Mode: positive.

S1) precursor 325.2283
(79.054 0.095) <C6H7+ (piece *c1ccccc1)>, (86.097 0.186) <C5H12N+>, (91.053 1.000) <C7H7+ benzyl/tropylium>, (98.984 0.105), (120.987 0.123), (125.093 0.084), (202.168 0.082), (215.030 0.086), (233.165 0.095) <C14H21N2O+ loss of C7H8>, (264.168 0.086)
Call: Likely Denatonium, CC[N+](CC)(CC(=O)Nc1c(C)cccc1C)Cc1ccccc1 (C21H29N2O, [M]+). tR 567 s.
Candidates for C21H29N2O [M]+, with the chance of each: Denatonium, CC[N+](CC)(CC(=O)Nc1c(C)cccc1C)Cc1ccccc1 0.83; something else 0.17

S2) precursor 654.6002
(93.069 0.224) <C7H9+>, (245.224 0.143), (252.273 0.151), (262.254 0.504) <C18H32N+>, (263.257 0.158), (280.262 0.930) <C18H34NO+>, (298.273 0.178) <C18H36NO2+>, (636.595 0.361) <C40H78NO4+ loss of H2O>, (637.595 0.143), (654.606 1.000) <C40H80NO5+ (precursor)>
Call: A weak lead: Cer 40:1;O4, C40H79NO5, [M+H]+. tR 1019 s.

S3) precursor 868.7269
(95.085 0.181) <C7H11+>, (97.100 0.198) <C7H13+>, (109.100 0.308), (135.117 0.212) <C10H15+>, (149.131 0.188) <C11H17+>, (261.224 0.186), (573.492 1.000), (574.494 0.442), (574.532 0.186) <C41H68N+>, (595.474 0.226) <C39H63O4+>
Call: Best ion formula, uncertain: C55H98NO6+. Likely class: Glycerolipids. A better scan would help confirm this. tR 1235 s.

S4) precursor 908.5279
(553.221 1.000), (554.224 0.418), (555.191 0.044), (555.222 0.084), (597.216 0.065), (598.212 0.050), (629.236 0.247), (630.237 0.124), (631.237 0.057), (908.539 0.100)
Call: Best ion formula, uncertain: C55H72N4NaO6+. What was isolated is the M+1 isotope of that ion. tR 1085 s.

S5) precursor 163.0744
(45.033 1.000) <C2H5O+ loss of C8H6O>, (57.071 0.342), (63.049 0.121), (77.037 0.188), (79.056 0.058), (89.061 0.095), (105.033 0.751) <C7H5O+ loss of C3H6O>, (106.037 0.153), (120.981 0.080), (121.062 0.103)
Call: Best ion formula, uncertain: C10H11O2+. The call may need more than this one scan. tR 712 s.
Candidates for C10H10O2 [M+H]+, with the chance of each: Benzoylacetone, CC(=O)CC(=O)c1ccccc1 0.22; Allyl benzoate, C=CCOC(=O)c1ccccc1 0.09; cyclopropyl benzoate, O=C(OC1CC1)c1ccccc1 0.03; something else 0.66

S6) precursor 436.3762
(45.033 0.090) <C2H5O+>, (82.943 0.097), (97.029 0.085) <C5H5O2+>, (107.049 1.000) <C7H7O+>, (108.052 0.065), (114.091 0.072), (149.058 0.173) <C9H9O2+>, (239.150 0.106) <C13H21NO3+•>, (241.178 0.083) <C14H25O3+ loss of C13H25N>, (393.354 0.076)
Call: Best ion formula, uncertain: C27H50NO3+. tR 1120 s.
Candidates for C27H46O3 [M+NH4]+, with the chance of each: 21-(4-hydroxyphenyl)henicosanoic acid, O=C(O)CCCCCCCCCCCCCCCCCCCCc1ccc(O)cc1 0.20; octadecyl 3-(4-hydroxyphenyl)propanoate, CCCCCCCCCCCCCCCCCCOC(=O)CCc1ccc(O)cc1 0.08; something else 0.72

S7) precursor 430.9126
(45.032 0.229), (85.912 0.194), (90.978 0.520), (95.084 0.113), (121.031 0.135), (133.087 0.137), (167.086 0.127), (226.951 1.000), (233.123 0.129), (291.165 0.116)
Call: Fragments with one fitting formula: 45.032 C2H5O+. tR 1573 s.

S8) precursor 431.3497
(90.976 0.249), (107.013 0.141), (151.075 1.000) <C9H11O2+>, (153.058 0.128), (177.090 0.310) <C11H13O2+>, (191.107 0.261) <C12H15O2+>, (199.108 0.123), (205.122 0.187) <C13H17O2+>, (363.020 0.177), (431.352 0.246) <C28H47O3+ (precursor)>
Call: Best ion formula, uncertain: C28H47O3+. tR 630 s.

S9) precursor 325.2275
(56.050 0.108) <C3H6N+>, (57.069 0.111) <C4H9+>, (80.983 0.095), (84.078 0.114), (86.096 0.335) <C5H12N+>, (91.054 1.000) <C7H7+ benzyl/tropylium>, (95.017 0.080), (98.984 0.284), (233.162 0.236), (325.230 0.190) <C21H29N2O+ (precursor)>
Call: Likely Denatonium, CC[N+](CC)(CC(=O)Nc1c(C)cccc1C)Cc1ccccc1 (C21H29N2O, [M]+). Likely class: Carboxylic acids and derivatives. tR 930 s.
Candidates for C21H29N2O [M]+, with the chance of each: Denatonium, CC[N+](CC)(CC(=O)Nc1c(C)cccc1C)Cc1ccccc1 0.84; something else 0.16

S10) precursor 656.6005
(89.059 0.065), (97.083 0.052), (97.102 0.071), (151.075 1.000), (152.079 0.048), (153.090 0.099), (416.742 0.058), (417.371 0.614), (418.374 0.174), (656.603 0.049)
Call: Best ion formula, uncertain: C44H79O3+. What was isolated is the M+1 isotope of that ion. tR 1280 s.

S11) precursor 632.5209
(67.054 0.315) <C5H7+>, (95.084 0.255) <C7H11+>, (109.101 0.269) <C8H13+>, (121.100 0.493) <C9H13+>, (123.117 0.315) <C9H15+>, (261.224 0.436), (335.259 0.677) <C21H35O3+>, (336.258 0.381), (337.272 1.000) <C21H37O3+>, (615.506 0.373)
Call: C39H70NO5+; most likely C39H66O5 as [M+NH4]+. No structure assigned. tR 1018 s.

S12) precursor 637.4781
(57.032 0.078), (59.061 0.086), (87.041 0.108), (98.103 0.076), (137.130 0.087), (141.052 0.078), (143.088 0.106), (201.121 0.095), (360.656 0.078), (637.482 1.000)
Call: Ion formula C39H66NaO5+; adduct and structure open. Another ion of the same compound would help confirm this. tR 1017 s.

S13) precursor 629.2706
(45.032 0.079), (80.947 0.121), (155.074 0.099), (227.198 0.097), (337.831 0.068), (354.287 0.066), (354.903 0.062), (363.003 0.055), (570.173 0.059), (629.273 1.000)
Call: Best ion formula, uncertain: C36H38N4NaO5+. Another ion of the same compound would help confirm this. tR 779 s.

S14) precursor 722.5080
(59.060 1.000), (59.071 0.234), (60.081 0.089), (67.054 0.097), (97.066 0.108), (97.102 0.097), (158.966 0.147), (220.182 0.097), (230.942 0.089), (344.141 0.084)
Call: Fragments with one fitting formula: 97.102 C7H13+, 97.066 C6H9O+, 67.054 C5H7+, 60.081 C3H10N+, 59.060 C2H7N2+. tR 1106 s.

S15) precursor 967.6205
(159.065 0.064) <C7H11O4+>, (218.923 0.082), (253.061 0.062) <C12H14O4P+>, (319.262 0.059) <C21H35O2+>, (341.306 0.074) <C21H41O3+>, (507.226 0.051), (683.355 0.092) <C35H56O11P+>, (684.368 0.053), (685.358 0.053), (967.633 1.000) <C53H92O13P+ (precursor)>
Call: Likely the lipid PI 44:6 (C53H91O13P, [M+H]+). tR 982 s.

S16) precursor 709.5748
(62.983 0.139), (71.085 0.126) <C5H11+>, (81.071 0.150), (83.086 0.186) <C6H11+>, (165.053 0.213) <C9H9O3+>, (167.070 1.000) <C9H11O3+>, (176.113 0.137), (496.390 0.150) <C33H52O3+•>, (707.609 0.131), (709.584 0.317) <C46H77O5+ (precursor)>
Call: Best ion formula, uncertain: C46H77O5+. tR 1089 s.

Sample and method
Source: Nepenthes x ventrata
Mass spectrometer: Bruker Daltonics maXis series
Extract: non-polar (MTBE)
Treatment: untreated (no prey)
Time: 0 h
Material: leaf blade
Method: diluted 1:10 injection, positive mode
Title: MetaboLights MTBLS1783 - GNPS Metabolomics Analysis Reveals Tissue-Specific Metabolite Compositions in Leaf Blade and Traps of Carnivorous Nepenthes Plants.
